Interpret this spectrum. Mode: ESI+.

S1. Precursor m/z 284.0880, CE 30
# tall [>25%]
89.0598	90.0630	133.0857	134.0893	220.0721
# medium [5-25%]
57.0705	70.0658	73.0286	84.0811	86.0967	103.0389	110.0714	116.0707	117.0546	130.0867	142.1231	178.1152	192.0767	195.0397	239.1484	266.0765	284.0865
Losses from the precursor: CH2O2 + H2O to 220.0721. Small ions: 142.1231 C8H16NO+, 130.0867 C6H12NO2+, 117.0546 C5H9O3+, 116.0707 C5H10NO2+, 110.0714 C5H8N3+, 103.0389 C4H7O3+, 89.0598 C4H9O2+, 86.0967 C5H12N+, 84.0811 C5H10N+, 73.0286 C3H5O2+, 70.0658 C4H8N+, 57.0705 C4H9+. Often a marker: 89.0598 (polyethylene glycol unit); isomers are possible. The spectrum may be mixed. It comes off at 292 s.

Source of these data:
MS platform: Thermo Scientific Q Exactive Plus
